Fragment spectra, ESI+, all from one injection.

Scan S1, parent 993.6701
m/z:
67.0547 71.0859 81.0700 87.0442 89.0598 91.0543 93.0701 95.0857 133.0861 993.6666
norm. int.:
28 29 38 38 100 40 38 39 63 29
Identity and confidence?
Ion C50H98NaO17+, likely [M+Na]+ of C50H98O17; structure open. Another ion of the same compound would help confirm this. (p = 0.70). tR 527 s.
Fragment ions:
  m/z 67.0547 C5H7+
  m/z 71.0859 C5H11+
  m/z 81.0700 C6H9+
  m/z 87.0442 C4H7O2+
  m/z 89.0598 C4H9O2+
  m/z 91.0543 C7H7+
  m/z 93.0701 C7H9+
  m/z 95.0857 C7H11+
  m/z 993.6666 C50H98NaO17+ (precursor)

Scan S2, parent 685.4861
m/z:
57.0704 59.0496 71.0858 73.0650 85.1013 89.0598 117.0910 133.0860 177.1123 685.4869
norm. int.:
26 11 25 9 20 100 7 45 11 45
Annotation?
Best ion formula, uncertain: C36H70NaO10+. Another ion of the same compound would help confirm this. (p = 0.72). tR 533 s.
Fragment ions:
  m/z 57.0704 C4H9+
  m/z 59.0496 C3H7O+
  m/z 71.0858 C5H11+
  m/z 73.0650 C4H9O+
  m/z 85.1013 C6H13+
  m/z 117.0910 C6H13O2+
  m/z 685.4869 C36H70NaO10+ (precursor)

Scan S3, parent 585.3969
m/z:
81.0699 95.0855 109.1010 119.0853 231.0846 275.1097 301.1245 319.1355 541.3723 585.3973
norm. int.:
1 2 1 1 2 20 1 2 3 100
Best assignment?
[M+Na]+ of C30H58O9; a weak lead is CCCCCCCCCCCCCCCCCC(=O)OCCOCCOCCOCCOCCOCC(=O)O or something close to it. Likely class: Carboxylic acids and derivatives. (p = 0.67). tR 513 s.
Fragment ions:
  m/z 81.0699 C6H9+
  m/z 95.0855 C7H11+
  m/z 109.1010 C8H13+
  m/z 231.0846 C8H16NaO6+
  m/z 275.1097 C10H20NaO7+
  m/z 301.1245 C12H22NaO7+
  m/z 319.1355 C12H24NaO8+
  m/z 585.3973 C30H58NaO9+ (precursor)
Structure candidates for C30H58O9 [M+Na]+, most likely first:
  0.67 CCCCCCCCCCCCCCCCCC(=O)OCCOCCOCCOCCOCCOCC(=O)O
  0.33 none of these

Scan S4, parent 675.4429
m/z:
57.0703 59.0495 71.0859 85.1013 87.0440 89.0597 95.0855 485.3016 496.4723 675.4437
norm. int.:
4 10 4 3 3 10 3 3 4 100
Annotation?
Fragments with one fitting formula: 95.0855 C7H11+, 89.0597 C4H9O2+, 87.0440 C4H7O2+, 85.1013 C6H13+, 71.0859 C5H11+, 59.0495 C3H7O+, 57.0703 C4H9+. Ranked ion formulas (unconfirmed): C34H63N2O11+ 0.16. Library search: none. tR 515 s.

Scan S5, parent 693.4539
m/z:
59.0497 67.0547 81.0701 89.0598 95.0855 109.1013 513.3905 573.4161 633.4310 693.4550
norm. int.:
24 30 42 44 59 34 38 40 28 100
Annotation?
Ion C37H66NaO10+, likely [M+Na]+ of C37H66O10; structure open. (p = 0.78). tR 522 s.
Fragment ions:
  m/z 59.0497 C3H7O+
  m/z 67.0547 C5H7+
  m/z 81.0701 C6H9+
  m/z 95.0855 C7H11+
  m/z 109.1013 C8H13+
  m/z 513.3905 C31H54NaO4+
  m/z 573.4161 C35H57O6+
  m/z 633.4310 C35H62NaO8+ (C2H4O2 lost)
  m/z 693.4550 C37H66NaO10+ (precursor)

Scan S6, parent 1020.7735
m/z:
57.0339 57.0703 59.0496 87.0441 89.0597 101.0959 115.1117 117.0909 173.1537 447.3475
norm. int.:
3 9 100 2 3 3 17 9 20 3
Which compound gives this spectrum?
Fragments with one fitting formula: 59.0496 C3H7O+, 57.0703 C4H9+. Formula: undetermined. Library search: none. tR 512 s.

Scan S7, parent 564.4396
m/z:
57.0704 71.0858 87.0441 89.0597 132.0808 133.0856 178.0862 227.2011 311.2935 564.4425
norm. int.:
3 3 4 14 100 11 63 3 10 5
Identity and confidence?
Fragments with one fitting formula: 132.0808 C9H10N+, 89.0597 C4H9O2+. Formula: undetermined. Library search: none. tR 521 s.

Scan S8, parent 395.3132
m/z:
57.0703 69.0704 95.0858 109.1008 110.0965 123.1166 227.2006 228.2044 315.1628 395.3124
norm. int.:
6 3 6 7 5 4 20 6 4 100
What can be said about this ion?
[M+Na]+ of C22H44O4; a weak lead is 2-(2-hydroxyethoxy)ethyl octadecanoate, CCCCCCCCCCCCCCCCCC(=O)OCCOCCO or something close to it. Another ion of the same compound would help confirm this. (p = 0.66). tR 525 s.
Fragment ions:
  m/z 57.0703 C4H9+
  m/z 69.0704 C5H9+
  m/z 95.0858 C7H11+
  m/z 109.1008 C8H13+
  m/z 123.1166 C9H15+
  m/z 227.2006 C14H27O2+
  m/z 395.3124 C22H44NaO4+ (precursor)

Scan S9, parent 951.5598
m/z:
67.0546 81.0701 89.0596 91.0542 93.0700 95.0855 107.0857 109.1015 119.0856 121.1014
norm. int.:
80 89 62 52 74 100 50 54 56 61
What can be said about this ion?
Fragments with one fitting formula: 119.0856 C9H11+, 109.1015 C8H13+, 107.0857 C8H11+, 95.0855 C7H11+, 93.0700 C7H9+, 91.0542 C7H7+, 89.0596 C4H9O2+, 81.0701 C6H9+, 67.0546 C5H7+. Formula: undetermined. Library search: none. tR 521 s.

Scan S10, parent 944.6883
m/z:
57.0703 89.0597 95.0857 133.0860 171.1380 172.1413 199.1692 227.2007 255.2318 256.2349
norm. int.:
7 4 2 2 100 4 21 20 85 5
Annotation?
Ion C48H98NO16+, likely [M+NH4]+ of C48H94O16; structure open. Likely class: Glycerolipids. (p = 0.87). tR 530 s.
Fragment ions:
  m/z 57.0703 C4H9+
  m/z 89.0597 C4H9O2+
  m/z 171.1380 C10H19O2+
  m/z 199.1692 C12H23O2+
  m/z 227.2007 C14H27O2+
  m/z 255.2318 C16H31O2+
Structure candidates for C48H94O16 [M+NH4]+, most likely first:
  0.11 CCCCCCCCCCCCCC(=O)OCCOCCOCCOCCOCCOCCOCCOCCOCCOCCOCCOCCOCCOC(=O)CCCCCCC (in silico)
  0.10 CCCCCCCCCCCC(=O)OCCOCCOCCOCCOCCOCCOCCOCCOCCOCCOCCOCCOCCOC(=O)CCCCCCCCC (in silico)
  0.79 none of these

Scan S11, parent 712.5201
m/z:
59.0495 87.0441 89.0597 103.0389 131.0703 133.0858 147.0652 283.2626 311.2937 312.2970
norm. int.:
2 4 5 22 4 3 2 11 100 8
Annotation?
Likely CCCCCCCCCCCCCCCCCC(=O)OCCOCCOCCOCCOCCOCCOCCOCCOCC(=O)O or a close isomer (C36H70O12, [M+NH4]+). Likely class: Carboxylic acids and derivatives. (p = 0.73). tR 508 s.
Fragment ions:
  m/z 89.0597 C4H9O2+
  m/z 103.0389 C4H7O3+
  m/z 131.0703 C6H11O3+
  m/z 283.2626 C18H35O2+
  m/z 311.2937 C20H39O2+
Structure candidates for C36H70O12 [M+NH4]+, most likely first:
  0.73 CCCCCCCCCCCCCCCCCC(=O)OCCOCCOCCOCCOCCOCCOCCOCCOCC(=O)O
  0.27 none of these

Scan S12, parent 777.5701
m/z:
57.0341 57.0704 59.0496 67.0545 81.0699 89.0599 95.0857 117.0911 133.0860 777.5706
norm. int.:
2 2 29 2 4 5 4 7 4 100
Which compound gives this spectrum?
[M+Na]+ of C40H82O12; a weak lead is CCCCCCCCCCCCCCCCCCOCCOCCOCCOCCOCCOCCOCCOCCOCCOCCOCCO or something close to it. Likely class: Organooxygen compounds. Another ion of the same compound would help confirm this. (p = 0.51). tR 532 s.
Fragment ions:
  m/z 57.0341 C3H5O+
  m/z 57.0704 C4H9+
  m/z 59.0496 C3H7O+
  m/z 67.0545 C5H7+
  m/z 81.0699 C6H9+
  m/z 89.0599 C4H9O2+
  m/z 95.0857 C7H11+
  m/z 117.0911 C6H13O2+
  m/z 777.5706 C40H82NaO12+ (precursor)

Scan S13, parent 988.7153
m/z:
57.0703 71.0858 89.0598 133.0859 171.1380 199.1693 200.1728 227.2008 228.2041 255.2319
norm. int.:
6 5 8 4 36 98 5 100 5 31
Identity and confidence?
Ion C50H102NO17+, likely [M+NH4]+ of C50H98O17; structure open. (p = 0.75). tR 527 s.
Fragment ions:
  m/z 57.0703 C4H9+
  m/z 71.0858 C5H11+
  m/z 89.0598 C4H9O2+
  m/z 171.1380 C10H19O2+
  m/z 199.1693 C12H23O2+
  m/z 227.2008 C14H27O2+
  m/z 255.2319 C16H31O2+
Structure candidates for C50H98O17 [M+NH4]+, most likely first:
  0.16 CCCCCCCCCCCC(=O)OCCOCCOCCOCCOCCOCCOCCOCCOCCOCCOCCOCCOCCOCCOC(=O)CCCCCCCCC (in silico)
  0.84 none of these

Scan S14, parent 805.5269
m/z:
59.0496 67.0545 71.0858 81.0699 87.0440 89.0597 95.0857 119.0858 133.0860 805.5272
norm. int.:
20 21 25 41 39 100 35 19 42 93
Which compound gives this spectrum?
Ion C40H78NaO14+, likely [M+Na]+ of C40H78O14; structure open. This scan alone may not settle the call. (p = 0.87). tR 508 s.
Fragment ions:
  m/z 59.0496 C3H7O+
  m/z 67.0545 C5H7+
  m/z 71.0858 C5H11+
  m/z 81.0699 C6H9+
  m/z 87.0440 C4H7O2+
  m/z 89.0597 C4H9O2+
  m/z 95.0857 C7H11+
  m/z 119.0858 C9H11+
  m/z 805.5272 C40H78NaO14+ (precursor)
Structure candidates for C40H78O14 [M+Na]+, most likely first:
  0.39 CCCCCCCCCCCCCCCCCC(=O)OCCOCCOCCOCCOCCOCCOCCOCCOCCOCCOCC(=O)O
  0.61 none of these

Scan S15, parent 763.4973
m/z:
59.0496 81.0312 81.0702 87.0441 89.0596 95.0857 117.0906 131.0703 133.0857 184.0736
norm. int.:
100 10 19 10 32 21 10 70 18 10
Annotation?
Fragments with one fitting formula: 131.0703 C6H11O3+, 95.0857 C7H11+, 89.0596 C4H9O2+, 87.0441 C4H7O2+, 81.0702 C6H9+, 59.0496 C3H7O+. Formula: undetermined. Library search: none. tR 514 s.

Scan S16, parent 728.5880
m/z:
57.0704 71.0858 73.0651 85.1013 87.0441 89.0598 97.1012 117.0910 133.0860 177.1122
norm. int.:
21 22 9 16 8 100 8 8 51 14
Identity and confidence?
[M+NH4]+ of C38H78O11; a weak lead is CCCCCCCCCCCCCCCCCCOCCOCCOCCOCCOCCOCCOCCOCCOCCOCCO or something close to it. Likely class: Organooxygen compounds. (p = 0.69). tR 533 s.
Fragment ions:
  m/z 57.0704 C4H9+
  m/z 71.0858 C5H11+
  m/z 73.0651 C4H9O+
  m/z 85.1013 C6H13+
  m/z 87.0441 C4H7O2+
  m/z 97.1012 C7H13+
  m/z 117.0910 C6H13O2+
Structure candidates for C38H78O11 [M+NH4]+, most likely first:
  0.69 CCCCCCCCCCCCCCCCCCOCCOCCOCCOCCOCCOCCOCCOCCOCCOCCO
  0.31 none of these

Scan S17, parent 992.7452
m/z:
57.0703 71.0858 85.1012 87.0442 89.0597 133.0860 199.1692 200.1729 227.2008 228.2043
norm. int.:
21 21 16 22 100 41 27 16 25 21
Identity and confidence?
[M+NH4]+ of C50H102O17; a weak lead is CCCCCCCCCCCCCCCCCCOCCOCCOCCOCCOCCOCCOCCOCCOCCOCCOCCOCCOCCOCCOCCOCCO or something close to it. (p = 0.60). tR 526 s.
Fragment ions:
  m/z 57.0703 C4H9+
  m/z 71.0858 C5H11+
  m/z 85.1012 C6H13+
  m/z 87.0442 C4H7O2+
  m/z 89.0597 C4H9O2+
  m/z 199.1692 C12H23O2+
  m/z 227.2008 C14H27O2+
Structure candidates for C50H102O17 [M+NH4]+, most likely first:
  0.60 CCCCCCCCCCCCCCCCCCOCCOCCOCCOCCOCCOCCOCCOCCOCCOCCOCCOCCOCCOCCOCCOCCO
  0.40 none of these

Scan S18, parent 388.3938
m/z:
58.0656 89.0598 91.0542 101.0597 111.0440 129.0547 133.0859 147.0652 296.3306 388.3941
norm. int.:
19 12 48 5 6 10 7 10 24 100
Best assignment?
Best ion formula, uncertain: C27H50N+. This scan alone may not settle the call. (p = 0.69). tR 528 s.
Fragment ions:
  m/z 58.0656 C3H8N+
  m/z 91.0542 C7H7+
  m/z 296.3306 C20H42N+ (C7H8 lost)
  m/z 388.3941 C27H50N+ (precursor)

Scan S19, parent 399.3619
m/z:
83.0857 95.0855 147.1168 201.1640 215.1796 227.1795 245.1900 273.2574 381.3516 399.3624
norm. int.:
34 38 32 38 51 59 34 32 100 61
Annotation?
Neutral losses: H2O to 381.3516. Fragments with one fitting formula: 147.1168 C11H15+, 95.0855 C7H11+, 83.0857 C6H11+. Formula: undetermined. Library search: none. tR 514 s.

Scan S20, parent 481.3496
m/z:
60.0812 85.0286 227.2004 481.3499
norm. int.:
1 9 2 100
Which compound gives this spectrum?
Ion C26H50NaO6+, likely [M+Na]+ of C26H50O6; structure open. Likely class: Fatty Acyls. Another ion of the same compound would help confirm this. (p = 0.88). tR 534 s.
Fragment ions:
  m/z 85.0286 C4H5O2+
  m/z 227.2004 C14H27O2+
  m/z 481.3499 C26H50NaO6+ (precursor)

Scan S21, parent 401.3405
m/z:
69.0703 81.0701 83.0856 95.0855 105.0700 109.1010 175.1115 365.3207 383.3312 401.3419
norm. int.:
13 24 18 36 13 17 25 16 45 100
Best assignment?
Likely 7-Oxocholesterol, CC(C)CCCC(C)C1CCC2C3C(=O)C=C4CC(O)CCC4(C)C3CCC12C or a close isomer (C27H44O2, [M+H]+). (p = 0.75). tR 517 s.
Fragment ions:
  m/z 69.0703 C5H9+
  m/z 81.0701 C6H9+
  m/z 83.0856 C6H11+
  m/z 95.0855 C7H11+
  m/z 105.0700 C8H9+
  m/z 109.1010 C8H13+
  m/z 175.1115 C12H15O+
  m/z 365.3207 C27H41+ (2 H2O lost)
  m/z 383.3312 C27H43O+ (H2O lost)
  m/z 401.3419 C27H45O2+ (precursor)
Structure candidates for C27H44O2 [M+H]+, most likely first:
  0.44 7-Oxocholesterol, CC(C)CCCC(C)C1CCC2C3C(=O)C=C4CC(O)CCC4(C)C3CCC12C
  0.06 CC(C)CCCC(C)C1CCC2C3C(=O)C4OC45CCCCC5(C)C3CCC12C
  0.04 7-Dehydrocholesterol 5,6-oxide, CC(C)CCCC(C)C1CCC2C3=CC4OC45CC(O)CCC5(C)C3CCC21C
  0.46 none of these

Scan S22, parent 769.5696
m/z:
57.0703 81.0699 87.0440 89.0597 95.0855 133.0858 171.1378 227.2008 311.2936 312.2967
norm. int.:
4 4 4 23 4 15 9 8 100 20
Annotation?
[M+H]+ of C40H80O13; a weak lead is CCCCCCCCCCCCCCCCCC(=O)OCCOCCOCCOCCOCCOCCOCCOCCOCCOCCOCCO or something close to it. (p = 0.67). tR 512 s.
Fragment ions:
  m/z 89.0597 C4H9O2+
  m/z 95.0855 C7H11+
  m/z 171.1378 C10H19O2+
  m/z 227.2008 C14H27O2+
  m/z 311.2936 C20H39O2+
Structure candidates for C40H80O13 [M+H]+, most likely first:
  0.67 CCCCCCCCCCCCCCCCCC(=O)OCCOCCOCCOCCOCCOCCOCCOCCOCCOCCOCCO
  0.33 none of these

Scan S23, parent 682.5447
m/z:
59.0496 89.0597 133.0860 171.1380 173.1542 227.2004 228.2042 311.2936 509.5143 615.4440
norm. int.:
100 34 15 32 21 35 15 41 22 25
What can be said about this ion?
Fragments with one fitting formula: 173.1542 C10H21O2+, 89.0597 C4H9O2+, 59.0496 C3H7O+. Ranked ion formulas (unconfirmed): C36H76NO10+ 0.21. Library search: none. tR 517 s.

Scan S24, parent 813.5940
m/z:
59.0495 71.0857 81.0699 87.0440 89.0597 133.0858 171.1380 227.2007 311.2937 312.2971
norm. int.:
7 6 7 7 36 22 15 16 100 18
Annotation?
[M+H]+ of C42H84O14; a weak lead is CCCCCCCCCCCCCCCCCC(=O)OCCOCCOCCOCCOCCOCCOCCOCCOCCOCCOCCOCCO or something close to it. Likely class: Fatty Acyls. (p = 0.63). tR 511 s.
Fragment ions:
  m/z 59.0495 C3H7O+
  m/z 71.0857 C5H11+
  m/z 81.0699 C6H9+
  m/z 87.0440 C4H7O2+
  m/z 89.0597 C4H9O2+
  m/z 171.1380 C10H19O2+
  m/z 227.2007 C14H27O2+
  m/z 311.2937 C20H39O2+
Structure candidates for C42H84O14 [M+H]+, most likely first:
  0.63 CCCCCCCCCCCCCCCCCC(=O)OCCOCCOCCOCCOCCOCCOCCOCCOCCOCCOCCOCCO
  0.37 none of these

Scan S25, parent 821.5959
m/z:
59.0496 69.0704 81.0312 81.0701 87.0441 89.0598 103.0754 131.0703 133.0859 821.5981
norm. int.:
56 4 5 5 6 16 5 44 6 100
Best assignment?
Best ion formula, uncertain: C42H86NaO13+. Another ion of the same compound would help confirm this. (p = 0.73). tR 531 s.
Fragment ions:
  m/z 59.0496 C3H7O+
  m/z 69.0704 C5H9+
  m/z 81.0312 C3H6NaO+
  m/z 81.0701 C6H9+
  m/z 87.0441 C4H7O2+
  m/z 89.0598 C4H9O2+
  m/z 103.0754 C5H11O2+
  m/z 131.0703 C6H11O3+
  m/z 821.5981 C42H86NaO13+ (precursor)

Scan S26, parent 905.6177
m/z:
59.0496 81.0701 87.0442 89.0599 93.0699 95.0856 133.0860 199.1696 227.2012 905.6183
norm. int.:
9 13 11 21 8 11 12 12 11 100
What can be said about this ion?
Ion C46H90NaO15+, likely [M+Na]+ of C46H90O15; structure open. Another ion of the same compound would help confirm this. (p = 0.90). tR 531 s.
Fragment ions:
  m/z 59.0496 C3H7O+
  m/z 81.0701 C6H9+
  m/z 87.0442 C4H7O2+
  m/z 89.0599 C4H9O2+
  m/z 93.0699 C7H9+
  m/z 95.0856 C7H11+
  m/z 199.1696 C12H23O2+
  m/z 227.2012 C14H27O2+
  m/z 905.6183 C46H90NaO15+ (precursor)

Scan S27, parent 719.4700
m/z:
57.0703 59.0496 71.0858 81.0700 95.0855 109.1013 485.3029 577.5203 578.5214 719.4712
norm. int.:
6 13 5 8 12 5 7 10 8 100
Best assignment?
Fragments with one fitting formula: 109.1013 C8H13+, 95.0855 C7H11+, 81.0700 C6H9+, 71.0858 C5H11+, 59.0496 C3H7O+, 57.0703 C4H9+. Formula: undetermined. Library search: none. tR 513 s.

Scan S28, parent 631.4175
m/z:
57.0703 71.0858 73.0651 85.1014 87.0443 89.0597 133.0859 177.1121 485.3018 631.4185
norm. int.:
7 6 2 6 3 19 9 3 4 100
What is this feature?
Fragments with one fitting formula: 89.0597 C4H9O2+, 87.0443 C4H7O2+, 85.1014 C6H13+, 73.0651 C4H9O+, 71.0858 C5H11+, 57.0703 C4H9+. Ranked ion formulas (unconfirmed): C37H59O8+ 0.18; C35H60NaO8+ 0.17; C32H59N2O10+ 0.12. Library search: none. tR 516 s.

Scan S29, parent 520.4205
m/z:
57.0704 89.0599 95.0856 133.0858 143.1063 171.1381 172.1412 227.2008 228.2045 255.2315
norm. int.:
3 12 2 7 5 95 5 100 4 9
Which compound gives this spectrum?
[M+NH4]+ of C28H54O7; a weak lead is CCCCCCCCCCCC(=O)OCCOCCOCCOCCOC(=O)CCCCCCC or something close to it. (p = 0.52). tR 531 s.
Fragment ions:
  m/z 143.1063 C8H15O2+
  m/z 171.1381 C10H19O2+
  m/z 227.2008 C14H27O2+
  m/z 255.2315 C16H31O2+
Structure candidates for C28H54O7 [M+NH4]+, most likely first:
  0.35 CCCCCCCCCCCC(=O)OCCOCCOCCOCCOC(=O)CCCCCCC
  0.24 CCCCCCCCCCCC(=O)OCCOCCOCCOCCOC(=O)C(CC)CCCC
  0.41 none of these

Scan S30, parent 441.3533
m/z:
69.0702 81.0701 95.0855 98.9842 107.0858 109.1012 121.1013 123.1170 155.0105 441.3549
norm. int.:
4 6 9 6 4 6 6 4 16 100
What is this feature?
Best ion formula, uncertain: C24H50NaO5+. Another ion of the same compound would help confirm this. (p = 0.73). tR 508 s.
Fragment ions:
  m/z 69.0702 C5H9+
  m/z 81.0701 C6H9+
  m/z 95.0855 C7H11+
  m/z 107.0858 C8H11+
  m/z 109.1012 C8H13+
  m/z 123.1170 C9H15+
  m/z 441.3549 C24H50NaO5+ (precursor)

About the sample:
Sample origin: Homo sapiens
Acquired on: Q Exactive
Study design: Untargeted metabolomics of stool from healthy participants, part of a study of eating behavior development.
Extract: ethanol-water (9:1)
Material: stool
Clinical group: healthy
Method: C18 RP-UHPLC, Q Exactive, positive mode
Project: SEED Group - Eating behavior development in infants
